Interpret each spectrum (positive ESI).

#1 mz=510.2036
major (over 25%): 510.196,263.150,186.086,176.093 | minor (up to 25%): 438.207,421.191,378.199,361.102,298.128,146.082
By mass alone: 146.082 C6H12NO3+. No confident formula. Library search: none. It comes off at 117 s.

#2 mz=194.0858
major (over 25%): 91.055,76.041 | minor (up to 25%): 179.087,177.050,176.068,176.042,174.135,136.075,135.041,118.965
By mass alone: 76.041 C2H6NO2+. Tentative formulas, best first: C7H16NO3S+ (41% of fragment height). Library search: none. It comes off at 119 s.

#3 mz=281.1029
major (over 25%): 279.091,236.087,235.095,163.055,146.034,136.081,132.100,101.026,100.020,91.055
Losses from the precursor: CH2O2 to 235.095. By mass alone: 91.055 C7H7+. No confident formula. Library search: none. It comes off at 123 s.

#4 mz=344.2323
major (over 25%): 328.204,327.201 [C14H31O8+ (loss of NH3)] | minor (up to 25%): 344.235,309.186,283.181,246.115,192.069,177.117,133.113,133.100
[M+NH4]+ of C14H30O8, probably heptaethylene glycol, OCCOCCOCCOCCOCCOCCOCCO. Likely class: Organooxygen compounds. A better scan would help confirm this. It comes off at 137 s.
Structure candidates for C14H30O8 [M+NH4]+, most likely first: 87% heptaethylene glycol, OCCOCCOCCOCCOCCOCCOCCO | 13% other

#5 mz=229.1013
major (over 25%): 229.100 [C13H13N2O2+ (precursor)],183.092 [C12H11N2+ (loss of CH2O2)] | minor (up to 25%): 210.153,195.108,188.071 [C11H10NO2+ (loss of C2H3N)],186.981,183.201,131.928
Ion formula probably C13H13N2O2+. A better scan would help confirm this. It comes off at 137 s.
Structure candidates for C13H12N2O2 [M+H]+, most likely first: 20% CC1=NC(C(=O)O)Cc2c1[nH]c1ccccc21 | 80% other

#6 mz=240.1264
major (over 25%): 240.124 [C12H18NO4+ (precursor)],194.118 [C11H16NO2+ (loss of CH2O2)] | minor (up to 25%): 223.102,222.119,195.121,184.065,126.058
Likely formula C12H17NO4 ([M+H]+, ion C12H18NO4+). A better scan would help confirm this. It comes off at 139 s.

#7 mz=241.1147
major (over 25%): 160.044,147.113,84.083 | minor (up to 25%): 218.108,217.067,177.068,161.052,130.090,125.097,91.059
By mass alone: 84.083 C5H10N+. No confident formula. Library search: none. It comes off at 155 s.

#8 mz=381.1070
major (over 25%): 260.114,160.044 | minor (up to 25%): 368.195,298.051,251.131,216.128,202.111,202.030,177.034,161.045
Tentative formulas, best first: C16H21N4O3S2+ (83% of fragment height). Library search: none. It comes off at 168 s.

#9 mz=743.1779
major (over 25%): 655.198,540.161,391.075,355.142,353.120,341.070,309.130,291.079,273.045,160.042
Tentative formulas, best first: C42H31O13+ (86% of fragment height). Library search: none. It comes off at 187 s.

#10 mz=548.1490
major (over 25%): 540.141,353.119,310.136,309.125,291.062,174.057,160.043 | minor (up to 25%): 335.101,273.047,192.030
Tentative formulas, best first: C22H30NO13S+ (95% of fragment height). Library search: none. It comes off at 187 s.

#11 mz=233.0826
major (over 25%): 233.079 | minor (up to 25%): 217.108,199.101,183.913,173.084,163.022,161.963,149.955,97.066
Ion formula probably C11H14NaO4+. This ion alone may not settle the call. It comes off at 192 s.

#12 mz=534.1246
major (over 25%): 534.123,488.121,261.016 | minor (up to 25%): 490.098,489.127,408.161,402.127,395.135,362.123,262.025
Losses from the precursor: CH2O2 to 488.121. No confident formula. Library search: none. It comes off at 194 s.

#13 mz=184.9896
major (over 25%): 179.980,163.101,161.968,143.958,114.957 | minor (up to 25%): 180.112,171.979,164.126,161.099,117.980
Reads as inorganic or metal-containing ion. A better scan would help confirm this. It comes off at 197 s.

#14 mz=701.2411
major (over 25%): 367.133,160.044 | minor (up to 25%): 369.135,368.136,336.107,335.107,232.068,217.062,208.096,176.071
Tentative formulas, best first: C41H32F3N4O4+ (97% of fragment height). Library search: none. It comes off at 223 s.

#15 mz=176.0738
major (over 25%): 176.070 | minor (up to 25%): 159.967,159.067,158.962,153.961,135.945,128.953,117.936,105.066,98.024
Ion formula probably C10H10NO2+. It comes off at 224 s.

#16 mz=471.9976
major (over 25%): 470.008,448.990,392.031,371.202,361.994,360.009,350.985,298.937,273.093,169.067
Losses from the precursor: HPO3 to 392.031. No confident formula. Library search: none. It comes off at 232 s.

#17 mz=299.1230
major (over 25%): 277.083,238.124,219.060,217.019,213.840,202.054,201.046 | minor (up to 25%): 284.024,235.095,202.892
Tentative formulas, best first: C18H20O2P+ (38% of fragment height). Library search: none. It comes off at 238 s.

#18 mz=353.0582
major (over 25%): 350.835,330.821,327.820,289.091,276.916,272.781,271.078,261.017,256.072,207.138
No confident formula. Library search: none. It comes off at 246 s.

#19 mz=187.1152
major (over 25%): 187.114 [C13H15O+ (precursor)],105.034 [C7H5O+ (loss of C6H10)] | minor (up to 25%): 181.979,171.128,169.102 [C13H13+ (loss of H2O)],163.964,163.926,109.065 [C7H9O+ (loss of C6H6)]
Ion formula probably C13H15O+. A better scan would help confirm this. It comes off at 271 s.

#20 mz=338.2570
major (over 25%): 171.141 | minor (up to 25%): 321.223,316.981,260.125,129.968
Tentative formulas, best first: C16H36NO6+ (41% of fragment height). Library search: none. It comes off at 275 s.

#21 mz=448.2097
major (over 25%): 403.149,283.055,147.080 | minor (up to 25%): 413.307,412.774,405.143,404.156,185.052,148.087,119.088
Losses from the precursor: C2H7N to 403.149. No confident formula. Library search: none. It comes off at 300 s.

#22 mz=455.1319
major (over 25%): 416.103,309.078,160.041 [C9H6NO2+] | minor (up to 25%): 418.492,413.005,409.727,407.884,403.841,330.101,223.022
Ion formula probably C23H23N2O6S+. It comes off at 312 s.
Structure candidates for C23H22N2O6S [M+H]+, most likely first: 46% Carfecillin, CC1(C)SC2C(NC(=O)C(C(=O)Oc3ccccc3)c3ccccc3)C(=O)N2C1C(=O)O | 54% other

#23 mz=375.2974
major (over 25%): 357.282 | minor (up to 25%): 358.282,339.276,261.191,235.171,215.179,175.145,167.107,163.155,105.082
Losses from the precursor: 2 H2O to 339.276. By mass alone: 163.155 C6H19N4O+. Tentative formulas, best first: C21H43O3S+ (51% of fragment height). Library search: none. It comes off at 319 s.

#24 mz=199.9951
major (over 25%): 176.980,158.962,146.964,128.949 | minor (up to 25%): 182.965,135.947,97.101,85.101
No confident formula. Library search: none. It comes off at 324 s.

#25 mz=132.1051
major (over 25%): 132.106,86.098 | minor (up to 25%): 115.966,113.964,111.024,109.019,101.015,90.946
Losses from the precursor: CH2O2 to 86.098. By mass alone: 86.098 C5H12N+. No confident formula. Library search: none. It comes off at 329 s.

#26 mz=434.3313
major (over 25%): 417.327,416.318 [C26H42NO3+ (loss of H2O)],341.280,259.197 | minor (up to 25%): 323.267,301.876,238.036,233.193 [C16H25O+],226.140,83.085 [C6H11+]
Likely formula C26H43NO4 ([M+H]+, ion C26H44NO4+). It comes off at 330 s.
Structure candidates for C26H43NO4 [M+H]+, most likely first: 15% Glycolithocholic acid, CC(CCC(=O)NCC(=O)O)C1CCC2C3CCC4CC(O)CCC4(C)C3CCC12C | 85% other

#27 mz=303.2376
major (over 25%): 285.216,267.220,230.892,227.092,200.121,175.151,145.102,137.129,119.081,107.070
Ion formula probably C20H31O2+. A better scan would help confirm this. Some main peaks are unassigned, so the spectrum may be mixed. It comes off at 358 s.

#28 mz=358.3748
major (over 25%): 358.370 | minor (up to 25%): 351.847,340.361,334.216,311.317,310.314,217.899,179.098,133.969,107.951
Ion formula probably C22H48NO2+. A better scan would help confirm this. It comes off at 359 s.

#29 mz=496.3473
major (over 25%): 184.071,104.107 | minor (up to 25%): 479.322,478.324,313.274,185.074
The ion is C24H51NO7P+. It comes off at 362 s.

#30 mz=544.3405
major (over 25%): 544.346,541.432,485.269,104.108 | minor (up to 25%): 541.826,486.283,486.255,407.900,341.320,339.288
Ion formula probably C26H52NNaO7P+. It comes off at 370 s.

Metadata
Organism or sample type: Homo sapiens
Acquired on: maXis
Study design: Cultures of human cells and their media were analysed by LC-MS on a maXis instrument.
Preparation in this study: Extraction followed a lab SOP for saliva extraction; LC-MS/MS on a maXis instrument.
Material: cell culture
Method: maXis
Data set: Human cell cultures
